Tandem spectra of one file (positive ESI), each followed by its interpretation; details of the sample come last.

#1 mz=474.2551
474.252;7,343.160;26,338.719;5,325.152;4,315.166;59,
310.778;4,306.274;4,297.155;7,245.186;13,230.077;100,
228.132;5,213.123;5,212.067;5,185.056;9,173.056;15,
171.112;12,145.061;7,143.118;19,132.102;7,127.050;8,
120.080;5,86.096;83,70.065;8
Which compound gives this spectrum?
Best ion formula, uncertain: C20H36N5O8+. Confidence 0.84. Retention time: 9.9 min.
Peak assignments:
70.065 = C4H8N+
86.096 = C5H12N+
120.080 = C8H10N+
127.050 = C5H7N2O2+
132.102 = C6H14NO2+
143.118 = C7H15N2O+
145.061 = C5H9N2O3+
171.112 = C8H15N2O2+
173.056 = C6H9N2O4+
185.056 = C7H9N2O4+
212.067 = C8H10N3O4+
213.123 = C10H17N2O3+
230.077 = C8H12N3O5+
245.186 = C12H25N2O3+
315.166 = C13H23N4O5+
343.160 = C14H23N4O6+
474.252 = C20H36N5O8+ precursor

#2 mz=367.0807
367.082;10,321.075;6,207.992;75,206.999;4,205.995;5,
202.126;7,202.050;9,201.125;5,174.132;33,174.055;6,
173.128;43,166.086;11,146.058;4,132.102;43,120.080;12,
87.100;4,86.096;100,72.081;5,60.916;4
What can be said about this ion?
By mass alone: 173.128 C8H17N2O2+, 132.102 C6H14NO2+, 120.080 C8H10N+, 86.096 C5H12N+, 72.081 C4H10N+. Candidate ion formulas, none certain: C12H19N2O9S+ 0.46. Retention time: 9.9 min.

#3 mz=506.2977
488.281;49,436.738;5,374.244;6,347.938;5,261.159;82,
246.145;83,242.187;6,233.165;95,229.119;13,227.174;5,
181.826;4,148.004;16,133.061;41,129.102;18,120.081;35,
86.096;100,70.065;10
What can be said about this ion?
By mass alone: 129.102 C6H13N2O+, 120.081 C8H10N+, 86.096 C5H12N+, 70.065 C4H8N+. Retention time: 9.9 min.

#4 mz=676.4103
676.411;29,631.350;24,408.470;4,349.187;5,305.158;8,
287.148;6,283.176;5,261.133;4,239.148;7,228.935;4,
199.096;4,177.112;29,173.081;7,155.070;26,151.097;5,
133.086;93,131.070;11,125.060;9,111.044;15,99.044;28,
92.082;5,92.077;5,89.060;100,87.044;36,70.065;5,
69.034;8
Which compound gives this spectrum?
Best ion formula, uncertain: C30H62NO15+. Confidence 0.59. Retention time: 10.0 min.
Peak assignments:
69.034 = C4H5O+
87.044 = C4H7O2+
89.060 = C4H9O2+
99.044 = C5H7O2+
111.044 = C6H7O2+
125.060 = C7H9O2+
131.070 = C6H11O3+
133.086 = C6H13O3+
151.097 = C6H15O4+
155.070 = C8H11O3+
173.081 = C8H13O4+
177.112 = C8H17O4+
199.096 = C10H15O4+
239.148 = C10H23O6+
261.133 = C12H21O6+
283.176 = C12H27O7+
287.148 = C14H23O6+
349.187 = C16H29O8+
676.411 = C30H62NO15+ precursor
Chance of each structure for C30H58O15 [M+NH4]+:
CCOCCOCCOCCOCCOCCOC1COC2C(OCCOCCOCCOCCOCCOCCO)COC12 (in silico) 0.12
other 0.88

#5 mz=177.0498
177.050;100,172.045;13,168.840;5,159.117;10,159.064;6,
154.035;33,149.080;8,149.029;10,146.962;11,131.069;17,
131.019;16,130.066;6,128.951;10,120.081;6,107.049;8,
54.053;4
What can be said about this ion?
Unknown. Retention time: 10.0 min.

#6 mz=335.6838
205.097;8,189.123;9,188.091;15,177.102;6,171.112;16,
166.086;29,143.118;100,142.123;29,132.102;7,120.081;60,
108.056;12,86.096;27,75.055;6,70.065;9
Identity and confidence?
By mass alone: 132.102 C6H14NO2+, 120.081 C8H10N+, 108.056 C5H6N3+, 86.096 C5H12N+, 75.055 C2H7N2O+, 70.065 C4H8N+. Retention time: 10.0 min.

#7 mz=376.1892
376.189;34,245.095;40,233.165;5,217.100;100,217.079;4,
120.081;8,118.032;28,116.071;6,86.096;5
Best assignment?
By mass alone: 120.081 C8H10N+, 116.071 C5H10NO2+, 86.096 C5H12N+. Candidate ion formulas, none certain: C16H30N3O5S+ 0.49. Retention time: 10.0 min.

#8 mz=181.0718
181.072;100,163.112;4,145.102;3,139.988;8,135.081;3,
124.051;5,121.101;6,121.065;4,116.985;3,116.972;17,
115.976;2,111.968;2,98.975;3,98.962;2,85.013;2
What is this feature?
Best ion formula, uncertain: C7H9N4O2+. The call may need more than this one scan. Retention time: 10.1 min.

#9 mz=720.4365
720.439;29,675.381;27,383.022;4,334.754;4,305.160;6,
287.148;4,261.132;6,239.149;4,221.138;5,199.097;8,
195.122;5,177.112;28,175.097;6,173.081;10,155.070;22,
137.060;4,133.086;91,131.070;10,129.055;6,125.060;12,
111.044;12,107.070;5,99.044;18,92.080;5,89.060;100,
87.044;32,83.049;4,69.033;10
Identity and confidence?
Losses from the precursor: C2H7N to 675.381. Candidate ion formulas, none certain: C32H66NO16+ 0.50. If C32H66NO16+: main product ions: 675.381 C30H59O16+, 305.160 C14H25O7+, 287.148 C14H23O6+, 261.132 C12H21O6+, 239.149 C10H23O6+, 221.138 C10H21O5+, 199.097 C10H15O4+, 195.122 C8H19O5+, 177.112 C8H17O4+, 175.097 C8H15O4+, 173.081 C8H13O4+, 155.070 C8H11O3+, 137.060 C8H9O2+, 133.086 C6H13O3+, 131.070 C6H11O3+, 129.055 C6H9O3+, 125.060 C7H9O2+, 111.044 C6H7O2+, 107.070 C4H11O3+, 99.044 C5H7O2+, 89.060 C4H9O2+, 87.044 C4H7O2+, 83.049 C5H7O+, 69.033 C4H5O+. Retention time: 10.1 min.

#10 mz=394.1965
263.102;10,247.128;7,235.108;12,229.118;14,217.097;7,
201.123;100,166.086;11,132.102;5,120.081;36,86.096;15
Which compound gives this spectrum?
C19H28N3O6+; most likely C19H27N3O6 as [M+H]+. No structure assigned. Likely class: Polypeptides. Confidence 0.97. Retention time: 10.1 min.
Peak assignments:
86.096 = C5H12N+
120.081 = C8H10N+
132.102 = C6H14NO2+
166.086 = C9H12NO2+
201.123 = C9H17N2O3+
217.097 = C12H13N2O2+
229.118 = C10H17N2O4+
235.108 = C12H15N2O3+
247.128 = C10H19N2O5+
263.102 = C13H15N2O4+
Chance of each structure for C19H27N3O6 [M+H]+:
Phe-Asp-Ile, CCC(C)C(NC(=O)C(CC(=O)O)NC(=O)C(N)Cc1ccccc1)C(=O)O 0.19
Phe-Asp-Leu, CC(C)CC(NC(=O)C(CC(=O)O)NC(=O)C(N)Cc1ccccc1)C(=O)O 0.13
other 0.68

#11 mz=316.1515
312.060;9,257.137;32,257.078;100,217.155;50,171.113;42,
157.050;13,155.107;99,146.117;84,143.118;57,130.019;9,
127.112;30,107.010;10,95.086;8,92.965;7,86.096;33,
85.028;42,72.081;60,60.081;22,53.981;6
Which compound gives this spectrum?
C16H23NNaO4+; most likely C16H23NO4 as [M+Na]+. No structure assigned. Likely class: Fatty Acyls. This ion alone may not settle the call. Confidence 0.74. Retention time: 10.2 min.
Peak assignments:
60.081 = C3H10N+
72.081 = C4H10N+
85.028 = C4H5O2+
86.096 = C5H12N+
95.086 = C7H11+
107.010 = C4H4NaO2+
127.112 = C8H15O+
146.117 = C7H16NO2+
155.107 = C9H15O2+
157.050 = C7H9O4+
257.078 = C13H14NaO4+ (loss of C3H9N)

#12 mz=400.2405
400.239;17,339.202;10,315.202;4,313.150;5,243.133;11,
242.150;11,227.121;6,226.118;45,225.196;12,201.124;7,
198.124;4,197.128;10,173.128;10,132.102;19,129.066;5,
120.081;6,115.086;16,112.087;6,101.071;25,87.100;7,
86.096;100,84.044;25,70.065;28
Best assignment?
By mass alone: 173.128 C8H17N2O2+, 132.102 C6H14NO2+, 120.081 C8H10N+, 115.086 C5H11N2O+, 112.087 C5H10N3+, 101.071 C4H9N2O+, 86.096 C5H12N+, 84.044 C4H6NO+, 70.065 C4H8N+. Retention time: 10.2 min.

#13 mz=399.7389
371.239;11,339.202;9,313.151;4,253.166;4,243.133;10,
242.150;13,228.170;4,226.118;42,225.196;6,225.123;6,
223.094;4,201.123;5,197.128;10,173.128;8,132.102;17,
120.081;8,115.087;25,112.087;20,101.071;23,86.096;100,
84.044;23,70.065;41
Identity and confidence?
By mass alone: 173.128 C8H17N2O2+, 132.102 C6H14NO2+, 120.081 C8H10N+, 115.087 C5H11N2O+, 112.087 C5H10N3+, 101.071 C4H9N2O+, 86.096 C5H12N+, 84.044 C4H6NO+, 70.065 C4H8N+. Retention time: 10.2 min.

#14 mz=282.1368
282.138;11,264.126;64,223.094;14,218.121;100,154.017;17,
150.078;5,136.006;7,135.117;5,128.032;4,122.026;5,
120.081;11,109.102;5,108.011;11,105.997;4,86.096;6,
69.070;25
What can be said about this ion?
Best ion formula, uncertain: C11H24NO5S+. This ion alone may not settle the call. Confidence 0.51. Retention time: 10.2 min.
Peak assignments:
69.070 = C5H9+
86.096 = C5H12N+
105.997 = C2H4NO2S+
108.011 = C2H6NO2S+
109.102 = C8H13+
120.081 = C8H10N+
135.117 = C10H15+
136.006 = C3H6NO3S+
154.017 = C3H8NO4S+
218.121 = C10H20NO2S+ (loss of CH2O2 + H2O)
264.126 = C11H22NO4S+ (loss of H2O)
282.138 = C11H24NO5S+ precursor

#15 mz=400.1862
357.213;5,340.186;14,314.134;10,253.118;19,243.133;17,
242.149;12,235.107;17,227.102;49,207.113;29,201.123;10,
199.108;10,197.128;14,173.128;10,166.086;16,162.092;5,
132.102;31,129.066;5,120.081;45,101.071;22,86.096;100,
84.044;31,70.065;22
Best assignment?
Best ion formula, uncertain: C21H26N3O5+. Confidence 0.63. Retention time: 10.3 min.
Peak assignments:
70.065 = C4H8N+
84.044 = C4H6NO+
86.096 = C5H12N+
101.071 = C4H9N2O+
120.081 = C8H10N+
129.066 = C5H9N2O2+
132.102 = C6H14NO2+
162.092 = C10H12NO+
166.086 = C9H12NO2+
173.128 = C8H17N2O2+
197.128 = C10H17N2O2+
199.108 = C9H15N2O3+
201.123 = C9H17N2O3+
207.113 = C11H15N2O2+
227.102 = C10H15N2O4+
235.107 = C12H15N2O3+
242.149 = C11H20N3O3+
243.133 = C11H19N2O4+
253.118 = C12H17N2O4+
Chance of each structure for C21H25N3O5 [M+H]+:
Ser-Phe-Phe, NC(CO)C(=O)NC(Cc1ccccc1)C(=O)NC(Cc1ccccc1)C(=O)O 0.35
Phe-Ser-Phe, NC(Cc1ccccc1)C(=O)NC(CO)C(=O)NC(Cc1ccccc1)C(=O)O 0.13
Ala-Tyr-Phe, CC(N)C(=O)NC(Cc1ccc(O)cc1)C(=O)NC(Cc1ccccc1)C(=O)O 0.04
other 0.48

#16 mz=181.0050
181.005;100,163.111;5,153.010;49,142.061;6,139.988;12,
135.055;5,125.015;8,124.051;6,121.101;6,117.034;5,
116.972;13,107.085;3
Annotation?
Losses from the precursor: CO to 153.010. Candidate ion formulas, none certain: C9H6ClO2+ 0.69. If C9H6ClO2+: fragment formulas: 153.010 C8H6ClO+, 125.015 C7H6Cl+, 117.034 C8H5O+. Retention time: 10.3 min.

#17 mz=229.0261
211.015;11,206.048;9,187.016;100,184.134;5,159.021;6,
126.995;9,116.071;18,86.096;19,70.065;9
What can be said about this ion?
Losses from the precursor: H2O to 211.015, C2H2O to 187.016. By mass alone: 70.065 C4H8N+. Retention time: 10.3 min.

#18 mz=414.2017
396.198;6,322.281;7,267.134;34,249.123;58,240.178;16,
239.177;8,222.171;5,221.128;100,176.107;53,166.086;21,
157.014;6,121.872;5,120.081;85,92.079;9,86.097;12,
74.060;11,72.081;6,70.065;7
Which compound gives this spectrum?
[M+H]+ of C22H27N3O5; probably Phe-Thr-Phe, CC(O)C(NC(=O)C(N)Cc1ccccc1)C(=O)NC(Cc1ccccc1)C(=O)O or a near isomer. Likely class: Polypeptides. Confidence 0.72. Retention time: 10.4 min.
Peak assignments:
70.065 = C4H8N+
72.081 = C4H10N+
74.060 = C3H8NO+
86.097 = C5H12N+
120.081 = C8H10N+
166.086 = C9H12NO2+
176.107 = C11H14NO+
221.128 = C12H17N2O2+
249.123 = C13H17N2O3+
267.134 = C13H19N2O4+
Chance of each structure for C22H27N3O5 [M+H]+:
Phe-Thr-Phe, CC(O)C(NC(=O)C(N)Cc1ccccc1)C(=O)NC(Cc1ccccc1)C(=O)O 0.72
other 0.28

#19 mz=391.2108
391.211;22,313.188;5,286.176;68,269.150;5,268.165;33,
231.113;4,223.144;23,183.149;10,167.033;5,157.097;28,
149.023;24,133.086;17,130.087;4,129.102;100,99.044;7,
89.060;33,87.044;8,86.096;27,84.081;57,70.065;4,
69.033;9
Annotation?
By mass alone: 157.097 C7H13N2O2+, 133.086 C6H13O3+, 129.102 C6H13N2O+, 99.044 C5H7O2+, 89.060 C4H9O2+, 87.044 C4H7O2+, 86.096 C5H12N+, 84.081 C5H10N+, 69.033 C4H5O+. Retention time: 10.4 min.

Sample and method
Organism or sample type: Homo sapiens
Material: vaginal fluid
Method: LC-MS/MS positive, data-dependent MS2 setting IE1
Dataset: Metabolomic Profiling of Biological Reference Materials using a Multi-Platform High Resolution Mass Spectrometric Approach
